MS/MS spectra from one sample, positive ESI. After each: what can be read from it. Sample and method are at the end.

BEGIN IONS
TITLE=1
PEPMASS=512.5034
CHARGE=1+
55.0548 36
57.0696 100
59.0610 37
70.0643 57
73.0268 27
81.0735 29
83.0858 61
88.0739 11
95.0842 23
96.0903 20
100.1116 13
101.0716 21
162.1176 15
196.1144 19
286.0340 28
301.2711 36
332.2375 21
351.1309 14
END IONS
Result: Ion formula probably C32H66NO3+. Observed at 25.2 min.

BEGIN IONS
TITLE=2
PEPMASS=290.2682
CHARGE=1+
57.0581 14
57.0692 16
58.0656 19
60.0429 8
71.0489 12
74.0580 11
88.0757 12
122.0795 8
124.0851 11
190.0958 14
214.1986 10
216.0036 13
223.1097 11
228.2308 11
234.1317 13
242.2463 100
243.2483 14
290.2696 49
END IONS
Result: Ion formula probably C16H36NO3+. Observed at 25.2 min.

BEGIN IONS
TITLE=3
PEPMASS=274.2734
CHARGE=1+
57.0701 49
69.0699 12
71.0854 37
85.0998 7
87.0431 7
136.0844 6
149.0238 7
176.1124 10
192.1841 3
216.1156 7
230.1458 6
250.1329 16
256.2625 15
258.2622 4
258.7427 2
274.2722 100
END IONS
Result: C16H36NO2+; most likely C16H35NO2 as [M+H]+. No structure assigned. Observed at 24.4 min.
Annotated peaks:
- 57.0701 C4H9+
- 69.0699 C5H9+
- 71.0854 C5H11+
- 87.0431 C4H7O2+
- 256.2625 C16H34NO+ loss of H2O
- 274.2722 C16H36NO2+ precursor

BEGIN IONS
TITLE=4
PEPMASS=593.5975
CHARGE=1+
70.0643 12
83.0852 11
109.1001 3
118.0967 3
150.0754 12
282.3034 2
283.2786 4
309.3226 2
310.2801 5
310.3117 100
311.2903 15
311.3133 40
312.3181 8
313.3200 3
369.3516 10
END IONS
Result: Ion formula probably C38H77N2O2+. A better scan would help confirm this. Observed at 24.8 min.

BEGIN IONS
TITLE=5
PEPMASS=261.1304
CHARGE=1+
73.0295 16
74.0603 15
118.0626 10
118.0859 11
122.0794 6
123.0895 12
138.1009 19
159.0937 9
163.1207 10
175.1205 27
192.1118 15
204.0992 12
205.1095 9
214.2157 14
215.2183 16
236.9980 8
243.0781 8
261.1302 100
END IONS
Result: Fragments with one fitting formula: 118.0859 C5H12NO2+. Observed at 25.3 min.

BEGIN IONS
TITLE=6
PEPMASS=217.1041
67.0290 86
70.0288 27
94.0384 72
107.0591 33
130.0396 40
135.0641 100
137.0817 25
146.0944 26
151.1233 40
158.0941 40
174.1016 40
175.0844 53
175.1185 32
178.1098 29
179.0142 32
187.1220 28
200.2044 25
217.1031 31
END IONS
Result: Fragments with one fitting formula: 137.0817 C6H9N4+, 70.0288 C3H4NO+, 67.0290 C3H3N2+. Observed at 25.2 min.

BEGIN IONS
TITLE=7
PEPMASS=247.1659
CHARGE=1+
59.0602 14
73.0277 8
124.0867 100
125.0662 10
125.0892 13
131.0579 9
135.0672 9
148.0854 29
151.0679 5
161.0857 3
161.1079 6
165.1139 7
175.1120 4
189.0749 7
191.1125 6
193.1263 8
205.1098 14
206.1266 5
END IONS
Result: Ion formula probably C12H19N6+. A better scan would help confirm this. Observed at 25.3 min.
Annotated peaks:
- 59.0602 C2H7N2+
- 124.0867 C6H10N3+
- 135.0672 C6H7N4+
- 161.1079 C10H13N2+ loss of C2H6N4
- 165.1139 C8H13N4+ loss of C4H6N2

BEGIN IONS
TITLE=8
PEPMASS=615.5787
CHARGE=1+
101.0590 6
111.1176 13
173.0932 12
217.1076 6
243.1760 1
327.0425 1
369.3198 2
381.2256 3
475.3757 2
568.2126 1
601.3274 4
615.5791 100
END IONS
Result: [M+Na]+ of C38H76N2O2; probably CCCCCCCCCCCCCCCCCC(=O)NCCNC(=O)CCCCCCCCCCCCCCCCC or a near isomer. This ion alone may not settle the call. Observed at 24.6 min.
Annotated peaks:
- 101.0590 C5H9O2+
- 111.1176 C8H15+
- 615.5791 C38H76N2NaO2+ precursor

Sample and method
Sample origin: Tolypocladium inflatum
Instrument: 6545 Q-TOF LC/MS
Study design: Prefractions and HPLC fractions from four Tolypocladium fungal species were analysed by LC-MS and molecular networking to find peptaibols and related peptides such as tolypocladamide. The runs include methanol blanks and successive fractionation steps of T. inflatum.
Preparation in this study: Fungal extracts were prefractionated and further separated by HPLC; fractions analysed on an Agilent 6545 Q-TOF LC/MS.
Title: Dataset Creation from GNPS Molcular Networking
